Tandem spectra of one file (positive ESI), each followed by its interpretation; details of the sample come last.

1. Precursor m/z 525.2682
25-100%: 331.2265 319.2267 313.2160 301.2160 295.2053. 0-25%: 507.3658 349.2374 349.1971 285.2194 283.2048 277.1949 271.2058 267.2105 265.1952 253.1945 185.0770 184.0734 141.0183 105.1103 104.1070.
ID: Best ion formula, uncertain: C27H41O10+. Confidence 0.59. Observed at 11.7 min.
Fragment ions: 141.0183: C6H5O4+; 184.0734: C9H12O4+•; 253.1945: C19H25+; 271.2058: C19H27O+; 283.2048: C20H27O+; 295.2053: C21H27O+; 301.2160: C20H29O2+; 313.2160: C21H29O2+; 319.2267: C20H31O3+; 331.2265: C21H31O3+ (C6H10O7 lost); 349.2374: C21H33O4+ (C6H8O6 lost)
Candidates for C27H40O10 [M+H]+, with the chance of each: 0.10 CC12CC(=O)C3C(CCC4CC(O)CCC43C)C1CCC2C(=O)COC1OC(C(=O)O)C(O)C(O)C1O; 0.90 something else

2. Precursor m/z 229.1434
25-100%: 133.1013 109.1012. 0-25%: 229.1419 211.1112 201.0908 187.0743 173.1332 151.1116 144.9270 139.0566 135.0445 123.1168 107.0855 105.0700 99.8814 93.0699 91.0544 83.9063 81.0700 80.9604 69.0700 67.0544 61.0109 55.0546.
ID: Ion C12H21O4+, likely [M+H]+ of C12H20O4; structure open. Confidence 0.80. Observed at 11.5 min.
Fragment ions: 67.0544: C5H7+ (C7H14O4 lost); 69.0700: C5H9+ (C7H12O4 lost); 81.0700: C6H9+ (C6H12O4 lost); 91.0544: C7H7+ (C5H14O4 lost); 93.0699: C7H9+ (C5H12O4 lost); 105.0700: C8H9+ (C4H12O4 lost); 107.0855: C8H11+ (C4H10O4 lost); 109.1012: C8H13+ (C4H8O4 lost); 123.1168: C9H15+ (C3H6O4 lost); 133.1013: C10H13+ (C2H8O4 lost); 151.1116: C10H15O+ (C2H6O3 lost); 229.1419: precursor

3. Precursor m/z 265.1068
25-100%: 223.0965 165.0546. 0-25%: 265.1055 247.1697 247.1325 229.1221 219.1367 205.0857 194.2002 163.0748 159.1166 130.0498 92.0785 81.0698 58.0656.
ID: Ion C14H17O5+, likely [M+H]+ of C14H16O5; structure open. Confidence 0.72. Observed at 11.8 min.
Fragment ions: 81.0698: C6H9+ (C8H8O5 lost); 163.0748: C10H11O2+ (C4H6O3 lost); 165.0546: C9H9O3+ (C5H8O2 lost); 205.0857: C12H13O3+ (C2H4O2 lost); 223.0965: C12H15O4+ (C2H2O lost); 265.1055: precursor

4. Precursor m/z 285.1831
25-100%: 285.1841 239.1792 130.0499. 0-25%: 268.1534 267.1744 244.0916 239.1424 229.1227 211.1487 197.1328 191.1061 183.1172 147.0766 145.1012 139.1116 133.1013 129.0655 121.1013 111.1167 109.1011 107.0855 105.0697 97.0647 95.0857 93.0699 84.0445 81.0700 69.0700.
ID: Mass differences fit C2H6O to 239.1424. Fragments with one fitting formula: 145.1012 C11H13+, 139.1116 C9H15O+, 133.1013 C10H13+, 121.1013 C9H13+, 111.1167 C8H15+, 109.1011 C8H13+, 107.0855 C8H11+, 105.0697 C8H9+, 97.0647 C6H9O+, 95.0857 C7H11+, 93.0699 C7H9+, 84.0445 C4H6NO+, 81.0700 C6H9+, 69.0700 C5H9+. Observed at 11.9 min.

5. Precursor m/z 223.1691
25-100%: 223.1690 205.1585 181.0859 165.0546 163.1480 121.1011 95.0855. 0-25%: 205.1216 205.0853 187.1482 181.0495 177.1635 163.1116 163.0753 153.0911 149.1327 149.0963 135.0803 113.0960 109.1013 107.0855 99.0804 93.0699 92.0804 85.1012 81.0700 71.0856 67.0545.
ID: Composition C14H23O2+; not identified further. Confidence 0.99. Observed at 11.7 min.
Fragment ions: 67.0545: C5H7+ (C9H16O2 lost); 71.0856: C5H11+ (C9H12O2 lost); 81.0700: C6H9+ (C8H14O2 lost); 85.1012: C6H13+ (C8H10O2 lost); 93.0699: C7H9+ (C7H14O2 lost); 95.0855: C7H11+ (C7H12O2 lost); 99.0804: C6H11O+ (C8H12O lost); 107.0855: C8H11+ (C6H12O2 lost); 109.1013: C8H13+ (C6H10O2 lost); 113.0960: C7H13O+ (C7H10O lost); 121.1011: C9H13+ (C5H10O2 lost); 135.0803: C9H11O+ (C5H12O lost); 149.0963: C10H13O+ (C4H10O lost); 149.1327: C11H17+ (C3H6O2 lost); 153.0911: C9H13O2+ (C5H10 lost); 163.1116: C11H15O+ (C3H8O lost); 163.1480: C12H19+ (C2H4O2 lost); 177.1635: C13H21+ (CH2O2 lost); 187.1482: C14H19+ (2 H2O lost); 205.1585: C14H21O+ (H2O lost); 223.1690: precursor

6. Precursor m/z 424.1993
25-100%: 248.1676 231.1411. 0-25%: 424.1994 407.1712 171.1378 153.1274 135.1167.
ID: Tentative formulas, best first: C18H34NO8S+ 0.72. The first would be C18H30O8S as [M+NH4]+. If C18H34NO8S+: assigned ions: 248.1676 C12H26NO2S+, 231.1411 C12H23O2S+, 171.1378 C10H19O2+, 153.1274 C10H17O+, 135.1167 C10H15+. Mass differences fit C6H8O6 to 248.1676. Observed at 11.7 min.

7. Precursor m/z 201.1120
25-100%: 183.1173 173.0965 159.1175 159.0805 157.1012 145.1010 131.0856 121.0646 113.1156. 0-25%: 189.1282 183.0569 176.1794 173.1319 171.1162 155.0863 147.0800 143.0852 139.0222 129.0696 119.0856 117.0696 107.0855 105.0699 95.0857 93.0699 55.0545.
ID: Ion C10H17O4+, likely [M+H]+ of C10H16O4; structure open. Observed at 11.5 min.

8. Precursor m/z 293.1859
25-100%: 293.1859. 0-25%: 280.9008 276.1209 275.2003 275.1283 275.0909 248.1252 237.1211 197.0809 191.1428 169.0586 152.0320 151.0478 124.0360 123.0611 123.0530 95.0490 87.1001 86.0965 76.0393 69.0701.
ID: Fragments with one fitting formula: 95.0490 C6H7O+, 86.0965 C5H12N+, 76.0393 C2H6NO2+, 69.0701 C5H9+. Commonly read as 86.0965 (leucine or isoleucine immonium), though other structures fit. Observed at 11.5 min.

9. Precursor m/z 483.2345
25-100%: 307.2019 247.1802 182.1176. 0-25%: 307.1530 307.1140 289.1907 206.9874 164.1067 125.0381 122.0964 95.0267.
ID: Tentative formulas, best first: C23H35N2O9+ 0.18. Mass differences fit C6H8O6 to 307.2019. Fragments with one fitting formula: 164.1067 C10H14NO+, 122.0964 C8H12N+. Observed at 11.5 min.

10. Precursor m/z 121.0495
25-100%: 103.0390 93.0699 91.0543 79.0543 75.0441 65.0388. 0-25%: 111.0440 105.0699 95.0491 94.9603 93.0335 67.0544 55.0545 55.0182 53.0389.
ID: Ion C4H9O4+, likely [M+H]+ of C4H8O4; structure open. Observed at 11.6 min.

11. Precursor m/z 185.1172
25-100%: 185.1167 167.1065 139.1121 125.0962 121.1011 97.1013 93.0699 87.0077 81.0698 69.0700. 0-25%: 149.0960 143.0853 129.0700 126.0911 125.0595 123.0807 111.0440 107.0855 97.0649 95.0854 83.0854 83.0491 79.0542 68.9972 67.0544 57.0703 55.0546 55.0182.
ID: Ion C10H17O3+, likely [M+H]+ of C10H16O3; structure open. Confidence 0.85. Observed at 11.9 min.
Fragment ions: 55.0182: C3H3O+ (C7H14O2 lost); 55.0546: C4H7+ (C6H10O3 lost); 57.0703: C4H9+ (C6H8O3 lost); 67.0544: C5H7+ (C5H10O3 lost); 68.9972: C3HO2+ (C7H16O lost); 69.0700: C5H9+ (C5H8O3 lost); 79.0542: C6H7+ (C4H10O3 lost); 81.0698: C6H9+ (C4H8O3 lost); 83.0491: C5H7O+ (C5H10O2 lost); 83.0854: C6H11+ (C4H6O3 lost); 87.0077: C3H3O3+ (C7H14 lost); 93.0699: C7H9+ (C3H8O3 lost); 95.0854: C7H11+ (C3H6O3 lost); 97.0649: C6H9O+ (C4H8O2 lost); 97.1013: C7H13+ (C3H4O3 lost); 107.0855: C8H11+ (C2H6O3 lost); 111.0440: C6H7O2+ (C4H10O lost); 121.1011: C9H13+ (CH2O2 + H2O lost); 123.0807: C8H11O+ (C2H6O2 lost); 125.0595: C7H9O2+ (C3H8O lost); 125.0962: C8H13O+ (C2H4O2 lost); 139.1121: C9H15O+ (CH2O2 lost); 149.0960: C10H13O+ (2 H2O lost); 167.1065: C10H15O2+ (H2O lost); 185.1167: precursor
Candidates for C10H16O3 [M+H]+, with the chance of each: 0.12 CCCCCC1CC(O)=CC(=O)O1 (in silico); 0.05 2-hexyl-3-hydroxy-2H-furan-5-one, CCCCCCC1OC(=O)C=C1O; 0.03 3-hydroxy-2-pentyl-2,3-dihydropyran-6-one, CCCCCC1OC(=O)C=CC1O; 0.80 something else

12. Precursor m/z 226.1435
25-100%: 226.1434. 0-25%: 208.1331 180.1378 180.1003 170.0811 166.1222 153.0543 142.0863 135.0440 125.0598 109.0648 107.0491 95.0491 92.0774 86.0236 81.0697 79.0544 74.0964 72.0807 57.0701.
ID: Composition C12H20NO3+; not identified further. Confidence 0.99. Observed at 11.6 min.
Fragment ions: 57.0701: C4H9+ (C8H11NO3 lost); 72.0807: C4H10N+ (C8H10O3 lost); 74.0964: C4H12N+ (C8H8O3 lost); 79.0544: C6H7+ (C6H13NO3 lost); 81.0697: C6H9+ (C6H11NO3 lost); 86.0236: C3H4NO2+ (C9H16O lost); 95.0491: C6H7O+ (C6H13NO2 lost); 107.0491: C7H7O+ (C5H13NO2 lost); 109.0648: C7H9O+ (C5H11NO2 lost); 142.0863: C7H12NO2+ (C5H8O lost); 153.0543: C8H9O3+ (C4H11N lost); 166.1222: C10H16NO+ (C2H4O2 lost); 170.0811: C8H12NO3+ (C4H8 lost); 180.1378: C11H18NO+ (CH2O2 lost); 208.1331: C12H18NO2+ (H2O lost); 226.1434: precursor

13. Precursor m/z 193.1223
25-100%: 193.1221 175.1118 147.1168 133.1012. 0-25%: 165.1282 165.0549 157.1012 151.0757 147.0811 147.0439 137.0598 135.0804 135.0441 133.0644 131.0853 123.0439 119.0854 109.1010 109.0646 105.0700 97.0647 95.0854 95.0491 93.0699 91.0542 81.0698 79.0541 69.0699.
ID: Likely Jasmonic acid, CCC=CCC1C(=O)CCC1CC(=O)O or a close isomer (C12H18O3, [M+H-H2O]+). Confidence 0.78. Observed at 11.6 min.
Fragment ions: 69.0699: C5H9+ (C7H8O2 lost); 79.0541: C6H7+ (C6H10O2 lost); 81.0698: C6H9+ (C6H8O2 lost); 91.0542: C7H7+ (C5H10O2 lost); 93.0699: C7H9+ (C5H8O2 lost); 95.0491: C6H7O+ (C6H10O lost); 95.0854: C7H11+ (C5H6O2 lost); 97.0647: C6H9O+ (C6H8O lost); 105.0700: C8H9+ (C4H8O2 lost); 109.0646: C7H9O+ (C5H8O lost); 109.1010: C8H13+ (C4H4O2 lost); 119.0854: C9H11+ (C3H6O2 lost); 123.0439: C7H7O2+ (C5H10 lost); 131.0853: C10H11+ (C2H6O2 lost); 133.0644: C9H9O+ (C3H8O lost); 133.1012: C10H13+ (C2H4O2 lost); 135.0441: C8H7O2+ (C4H10 lost); 135.0804: C9H11O+ (C3H6O lost); 137.0598: C8H9O2+ (C4H8 lost); 147.0811: C10H11O+ (C2H6O lost); 147.1168: C11H15+ (CH2O2 lost); 151.0757: C9H11O2+ (C3H6 lost); 157.1012: C12H13+ (2 H2O lost); 165.1282: C11H17O+ (CO lost); 175.1118: C12H15O+ (H2O lost); 193.1221: precursor
Candidates for C12H18O3 [M+H-H2O]+, with the chance of each: 0.36 Jasmonic acid, CCC=CCC1C(=O)CCC1CC(=O)O; 0.64 something else

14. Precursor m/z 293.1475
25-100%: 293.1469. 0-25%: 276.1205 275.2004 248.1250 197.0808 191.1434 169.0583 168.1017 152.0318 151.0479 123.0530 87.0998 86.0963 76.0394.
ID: A weak lead: FA 8:1 amide of glutamine, C13H22N2O4, [M+Na]+. Confidence 0.55. Observed at 11.5 min.
Fragment ions: 76.0394: C2H6NO2+; 86.0963: C5H12N+; 123.0530: C4H8N2NaO+ (C9H14O3 lost); 151.0479: C5H8N2NaO2+ (C8H14O2 lost); 152.0318: C5H7NNaO3+ (C8H15NO lost); 168.1017: C9H14NO2+ (C4H8NNaO2 lost); 169.0583: C5H10N2NaO3+ (C8H12O lost); 197.0808: C10H13O4+ (C3H9N2Na lost); 248.1250: C12H19NNaO3+ (CH3NO lost); 276.1205: C13H19NNaO4+ (NH3 lost); 293.1469: precursor

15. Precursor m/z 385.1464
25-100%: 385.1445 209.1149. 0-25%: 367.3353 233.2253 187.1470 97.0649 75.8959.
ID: Best ion formula, uncertain: C16H26NaO9+. Confidence 0.71. Observed at 11.9 min.
Fragment ions: 209.1149: C10H18NaO3+ (C6H8O6 lost); 385.1445: precursor

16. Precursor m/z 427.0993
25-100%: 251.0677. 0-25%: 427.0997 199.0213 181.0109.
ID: Tentatively Resveratrol-3-O-glucuronide, O=C(O)C1OC(Oc2cc(O)cc(C=Cc3ccc(O)cc3)c2)C(O)C(O)C1O or a related isomer (C20H20O9, [M+Na]+). Confidence 0.52. Observed at 11.7 min.
Fragment ions: 199.0213: C6H8NaO6+; 251.0677: C14H12NaO3+ (C6H8O6 lost); 427.0997: precursor
Candidates for C20H20O9 [M+Na]+, with the chance of each: 0.52 Resveratrol-3-O-glucuronide, O=C(O)C1OC(Oc2cc(O)cc(C=Cc3ccc(O)cc3)c2)C(O)C(O)C1O; 0.17 Resveratrol 4'-O-glucuronide, O=C(O)C1OC(Oc2ccc(C=Cc3cc(O)cc(O)c3)cc2)C(O)C(O)C1O; 0.31 something else

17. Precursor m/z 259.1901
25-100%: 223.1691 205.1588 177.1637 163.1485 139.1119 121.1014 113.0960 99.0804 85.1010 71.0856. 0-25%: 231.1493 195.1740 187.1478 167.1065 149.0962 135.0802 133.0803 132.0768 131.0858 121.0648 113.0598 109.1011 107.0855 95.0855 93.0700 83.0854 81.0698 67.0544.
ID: A weak lead: FA 14:1;O2, C14H26O4, [M+H]+. Confidence 0.51. Observed at 11.6 min.
Fragment ions: 67.0544: C5H7+ (C9H20O4 lost); 71.0856: C5H11+ (C9H16O4 lost); 81.0698: C6H9+ (C8H18O4 lost); 83.0854: C6H11+ (C8H16O4 lost); 85.1010: C6H13+ (C8H14O4 lost); 93.0700: C7H9+ (C7H18O4 lost); 95.0855: C7H11+ (C7H16O4 lost); 99.0804: C6H11O+ (C8H16O3 lost); 107.0855: C8H11+ (C6H16O4 lost); 109.1011: C8H13+ (C6H14O4 lost); 113.0598: C6H9O2+ (C8H18O2 lost); 113.0960: C7H13O+ (C7H14O3 lost); 121.0648: C8H9O+ (C6H18O3 lost); 121.1014: C9H13+ (C5H14O4 lost); 131.0858: C10H11+ (C4H16O4 lost); 135.0802: C9H11O+ (C5H16O3 lost); 139.1119: C9H15O+ (C5H12O3 lost); 163.1485: C12H19+ (C2H8O4 lost); 177.1637: C13H21+ (CH6O4 lost); 187.1478: C14H19+ (H8O4 lost); 195.1740: C13H23O+ (CH2O2 + H2O lost); 205.1588: C14H21O+ (3 H2O lost); 223.1691: C14H23O2+ (2 H2O lost)

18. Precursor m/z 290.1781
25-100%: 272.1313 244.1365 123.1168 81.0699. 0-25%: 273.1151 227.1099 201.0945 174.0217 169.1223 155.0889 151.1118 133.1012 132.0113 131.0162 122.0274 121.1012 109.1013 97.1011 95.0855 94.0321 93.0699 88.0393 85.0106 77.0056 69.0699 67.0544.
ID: Tentative formulas, best first: C14H28NO3S+ 0.83. The first would be C14H27NO3S as [M+H]+. If C14H28NO3S+: fragments: 244.1365 C12H22NO2S+, 227.1099 C12H19O2S+, 201.0945 C10H17O2S+, 169.1223 C10H17O2+, 155.0889 C9H15S+, 151.1118 C10H15O+, 133.1012 C10H13+, 132.0113 C4H6NO2S+, 123.1168 C9H15+, 122.0274 C3H8NO2S+, 121.1012 C9H13+, 109.1013 C8H13+, 97.1011 C7H13+, 94.0321 C2H8NOS+, 88.0393 C3H6NO2+, 81.0699 C6H9+, 77.0056 C2H5OS+, 69.0699 C5H9+, 67.0544 C5H7+. Mass differences fit C2H6O to 244.1365. Observed at 11.8 min.

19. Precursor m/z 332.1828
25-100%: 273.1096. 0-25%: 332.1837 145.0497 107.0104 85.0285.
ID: Best ion formula, uncertain: C17H27NNaO4+. Class: Fatty Acyls. Confidence 0.77. Observed at 11.5 min.
Fragment ions: 85.0285: C4H5O2+; 107.0104: C4H4NaO2+; 145.0497: C6H9O4+ (C11H18NNa lost); 273.1096: C14H18NaO4+ (C3H9N lost); 332.1837: precursor

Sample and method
Organism or sample type: Homo sapiens
Preparation in this study: UHPLC-MS/MS on Vanquish with Q-Exactive Orbitrap, positive polarity, data-dependent MS2 with different intensity/exclusion settings (IE0, IE1, IE2); pooled reference materials.
Treatment: nonsmokers
Method: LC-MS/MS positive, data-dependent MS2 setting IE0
Material: urine
Dataset: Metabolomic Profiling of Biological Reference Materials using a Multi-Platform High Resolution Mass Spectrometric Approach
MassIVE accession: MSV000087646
